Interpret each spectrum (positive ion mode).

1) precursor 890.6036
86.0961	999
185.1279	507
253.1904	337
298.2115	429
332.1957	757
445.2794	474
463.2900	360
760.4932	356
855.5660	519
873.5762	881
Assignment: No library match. Formula: undetermined. Precursor loses NH3 to 873.5762, H2O + NH3 to 855.5660. Low-mass fragments fit 86.0961 C5H12N+. RT = 353 s

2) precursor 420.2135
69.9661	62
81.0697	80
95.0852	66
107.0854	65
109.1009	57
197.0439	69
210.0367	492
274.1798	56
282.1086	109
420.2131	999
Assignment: Ion C24H31NNaO4+, likely [M+Na]+ of C24H31NO4; structure open. This ion alone may not settle the call. Confidence 0.78. RT = 355 s.
Annotated peaks: 420.2131 C24H31NNaO4+ precursor | 282.1086 C15H17NNaO3+ | 274.1798 C17H24NO2+ | 197.0439 C10H8NNaO2+• | 109.1009 C8H13+ | 107.0854 C8H11+ | 95.0852 C7H11+ | 81.0697 C6H9+

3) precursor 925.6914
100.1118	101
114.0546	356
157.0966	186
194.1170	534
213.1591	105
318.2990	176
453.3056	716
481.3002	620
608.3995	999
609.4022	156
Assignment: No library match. Formula: undetermined. Low-mass fragments fit 157.0966 C7H13N2O2+, 114.0546 C5H8NO2+, 100.1118 C6H14N+. RT = 355 s

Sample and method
Sample origin: Alternaria
MS platform: Q Exactive
Extract: ethyl acetate
Method: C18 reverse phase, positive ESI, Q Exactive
Material: fungal culture extract
Time: 3 weeks
Title: Chemical and Genetic Fungal Diversity
Tags: LCMS, ALTERNARIA
